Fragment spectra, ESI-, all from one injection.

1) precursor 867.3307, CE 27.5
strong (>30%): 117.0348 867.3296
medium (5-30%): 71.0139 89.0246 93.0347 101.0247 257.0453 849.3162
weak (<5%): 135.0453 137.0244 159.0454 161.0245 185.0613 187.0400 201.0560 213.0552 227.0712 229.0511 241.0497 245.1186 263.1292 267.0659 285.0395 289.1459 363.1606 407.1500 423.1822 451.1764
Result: Low-mass fragments fit 101.0247 C4H5O3-, 93.0347 C6H5O-, 89.0246 C3H5O3-, 71.0139 C3H3O2-. Commonly read as 93.0347 (phenolate), 89.0246 (lactate), though other structures fit. Formula: undetermined. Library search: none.

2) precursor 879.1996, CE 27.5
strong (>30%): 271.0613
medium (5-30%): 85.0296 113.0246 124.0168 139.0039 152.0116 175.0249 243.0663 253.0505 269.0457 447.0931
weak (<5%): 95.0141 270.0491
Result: Low-mass fragments fit 113.0246 C5H5O3-, 85.0296 C4H5O2-. Commonly read as 113.0246 (hexuronic acid or hexose fragment), though other structures fit. Formula: undetermined. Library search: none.

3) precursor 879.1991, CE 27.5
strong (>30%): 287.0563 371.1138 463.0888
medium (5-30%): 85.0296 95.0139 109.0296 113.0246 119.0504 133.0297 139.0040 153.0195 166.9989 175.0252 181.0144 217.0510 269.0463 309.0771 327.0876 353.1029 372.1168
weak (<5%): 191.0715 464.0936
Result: Low-mass fragments fit 113.0246 C5H5O3-, 109.0296 C6H5O2-, 95.0139 C5H3O2-, 85.0296 C4H5O2-. Commonly read as 113.0246 (hexuronic acid or hexose fragment), though other structures fit. Formula: undetermined. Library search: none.

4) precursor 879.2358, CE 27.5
strong (>30%): 285.0406 [C15H9O6-]
medium (5-30%): 110.0011 111.0089 [C5H3O3-] 119.0504 [C8H7O-] 139.0039 165.0193 [C8H5O4-] 284.0328 [C15H8O6-•] 879.2357 [precursor]
weak (<5%): 151.0039 286.0443
Result: Tentative composition C43H43O20-.

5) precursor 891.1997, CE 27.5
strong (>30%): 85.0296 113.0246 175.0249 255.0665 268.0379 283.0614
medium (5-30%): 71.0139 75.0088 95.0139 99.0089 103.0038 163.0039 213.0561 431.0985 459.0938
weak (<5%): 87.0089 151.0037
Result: Low-mass fragments fit 113.0246 C5H5O3-, 103.0038 C3H3O4-, 99.0089 C4H3O3-, 95.0139 C5H3O2-, 85.0296 C4H5O2-, 75.0088 C2H3O3-, 71.0139 C3H3O2-. Commonly read as 113.0246 (hexuronic acid or hexose fragment), though other structures fit. Formula: undetermined. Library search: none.

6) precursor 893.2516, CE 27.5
strong (>30%): 284.0327 [C15H8O6-•] 299.0561 [C16H11O6-]
medium (5-30%): 110.0010 137.9960 165.0193 [C8H5O4-] 165.9908 195.0662 [C10H11O4-] 893.2510 [precursor]
weak (<5%): 161.0246 [C9H5O3-] 180.0430 283.0252
Result: Tentative composition C44H45O20-.

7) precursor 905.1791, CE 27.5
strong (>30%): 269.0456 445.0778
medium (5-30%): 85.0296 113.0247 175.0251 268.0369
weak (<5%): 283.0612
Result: Low-mass fragments fit 113.0247 C5H5O3-, 85.0296 C4H5O2-. Formula: undetermined. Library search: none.

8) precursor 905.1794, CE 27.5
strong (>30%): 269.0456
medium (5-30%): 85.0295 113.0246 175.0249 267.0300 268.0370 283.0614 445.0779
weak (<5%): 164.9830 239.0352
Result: Low-mass fragments fit 113.0246 C5H5O3-, 85.0295 C4H5O2-. Commonly read as 113.0246 (hexuronic acid or hexose fragment), though other structures fit. Formula: undetermined. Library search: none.

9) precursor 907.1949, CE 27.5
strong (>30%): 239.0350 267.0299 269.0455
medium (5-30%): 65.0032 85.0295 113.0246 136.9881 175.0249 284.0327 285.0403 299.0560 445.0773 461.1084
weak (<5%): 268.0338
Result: Low-mass fragments fit 113.0246 C5H5O3-, 85.0295 C4H5O2-. Commonly read as 113.0246 (hexuronic acid or hexose fragment), though other structures fit. Formula: undetermined. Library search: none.

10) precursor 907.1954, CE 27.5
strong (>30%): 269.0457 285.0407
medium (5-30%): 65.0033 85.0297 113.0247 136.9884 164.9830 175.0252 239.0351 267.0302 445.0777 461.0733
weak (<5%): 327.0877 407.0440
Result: Low-mass fragments fit 113.0247 C5H5O3-, 85.0297 C4H5O2-. Formula: undetermined. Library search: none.

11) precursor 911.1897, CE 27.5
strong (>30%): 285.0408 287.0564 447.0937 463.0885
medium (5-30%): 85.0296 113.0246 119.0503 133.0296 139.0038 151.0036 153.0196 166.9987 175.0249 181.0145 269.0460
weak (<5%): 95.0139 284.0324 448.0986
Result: Low-mass fragments fit 113.0246 C5H5O3-, 85.0296 C4H5O2-. Commonly read as 113.0246 (hexuronic acid or hexose fragment), though other structures fit. Formula: undetermined. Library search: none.

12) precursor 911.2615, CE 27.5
strong (>30%): 161.0246 [C9H5O3-] 164.9830 269.0457 [C15H9O5-] 623.1983 [C29H35O15-]
medium (5-30%): 65.0033 [C4HO-] 113.0247 [C5H5O3-] 133.0297 [C8H5O2-] 135.0455 [C8H7O2-] 136.9882 287.0561 [C15H11O6-] 624.2014
weak (<5%): 85.0296 [C4H5O2-] 96.9932 [C4HO3-] 241.0509 [C14H9O4-] 461.1682 [C20H29O12-]
Result: Tentative composition C44H47O21-.

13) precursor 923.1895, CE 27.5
strong (>30%): 85.0296 [C4H5O2-] 113.0246 [C5H5O3-] 119.0504 [C8H7O-] 151.0038 175.0249 [C6H7O6-] 271.0613 [C15H11O5-] 284.0328 [C15H8O6-•] 447.0936 [C21H19O11-]
medium (5-30%): 65.0033 [C4HO-] 71.0138 [C3H3O2-] 83.0140 [C4H3O2-] 93.0347 [C6H5O-] 95.0140 [C5H3O2-] 99.0089 [C4H3O3-] 103.0039 [C3H3O4-] 107.0141 177.0195 [C9H5O4-] 299.0563 [C16H11O6-]
weak (<5%): 75.0089 [C2H3O3-] 87.0088 [C3H3O3-]
Result: Tentative composition C43H39O23-.

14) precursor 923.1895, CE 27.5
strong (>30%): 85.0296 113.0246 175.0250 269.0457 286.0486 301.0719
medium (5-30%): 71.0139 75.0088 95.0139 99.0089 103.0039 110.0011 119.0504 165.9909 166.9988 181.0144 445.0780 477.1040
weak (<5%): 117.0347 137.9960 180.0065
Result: Low-mass fragments fit 113.0246 C5H5O3-, 103.0039 C3H3O4-, 99.0089 C4H3O3-, 95.0139 C5H3O2-, 85.0296 C4H5O2-, 75.0088 C2H3O3-, 71.0139 C3H3O2-. Commonly read as 113.0246 (hexuronic acid or hexose fragment), though other structures fit. Formula: undetermined. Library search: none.

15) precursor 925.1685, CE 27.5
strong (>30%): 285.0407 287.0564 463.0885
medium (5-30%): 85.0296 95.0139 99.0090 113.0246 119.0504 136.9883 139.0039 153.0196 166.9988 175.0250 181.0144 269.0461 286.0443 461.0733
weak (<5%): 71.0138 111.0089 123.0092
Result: Low-mass fragments fit 113.0246 C5H5O3-, 99.0090 C4H3O3-, 95.0139 C5H3O2-, 85.0296 C4H5O2-. Commonly read as 113.0246 (hexuronic acid or hexose fragment), though other structures fit. Formula: undetermined. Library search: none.

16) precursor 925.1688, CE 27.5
strong (>30%): 285.0408 [C15H9O6-] 300.0277 [C15H8O7-•] 301.0355 [C15H9O7-] 463.0886 [C21H19O12-]
medium (5-30%): 85.0296 [C4H5O2-] 113.0246 [C5H5O3-] 136.9881 175.0249 [C6H7O6-] 286.0440 287.0550 461.0735 [C21H17O12-]
weak (<5%): 119.0502 [C8H7O-] 139.0039 464.0925
Result: Tentative composition C42H37O24-. Likely class: Flavonoids.

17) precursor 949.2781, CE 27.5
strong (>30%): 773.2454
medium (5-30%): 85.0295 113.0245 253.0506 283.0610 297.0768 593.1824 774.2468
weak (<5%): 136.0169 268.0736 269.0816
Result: Mass differences fit C6H8O6 to 773.2454. Low-mass fragments fit 113.0245 C5H5O3-, 85.0295 C4H5O2-. Formula: undetermined. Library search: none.

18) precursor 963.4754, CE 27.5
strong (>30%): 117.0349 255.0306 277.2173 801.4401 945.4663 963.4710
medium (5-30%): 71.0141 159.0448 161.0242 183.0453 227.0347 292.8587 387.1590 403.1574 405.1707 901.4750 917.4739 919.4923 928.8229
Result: Mass differences fit H2O to 945.4663. Low-mass fragments fit 71.0141 C3H3O2-. Formula: undetermined. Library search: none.

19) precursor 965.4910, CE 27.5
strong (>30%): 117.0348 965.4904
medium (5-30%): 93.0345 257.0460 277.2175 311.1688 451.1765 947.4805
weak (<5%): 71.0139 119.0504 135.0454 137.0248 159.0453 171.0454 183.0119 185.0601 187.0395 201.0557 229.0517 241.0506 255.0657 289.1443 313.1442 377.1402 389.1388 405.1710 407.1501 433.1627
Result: Mass differences fit H2O to 947.4805. Low-mass fragments fit 93.0345 C6H5O-, 71.0139 C3H3O2-. Commonly read as 93.0345 (phenolate), though other structures fit. Formula: undetermined. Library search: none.

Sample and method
Source given for the study: Scutellaria barbata
MS platform: Q Exactive
Dataset: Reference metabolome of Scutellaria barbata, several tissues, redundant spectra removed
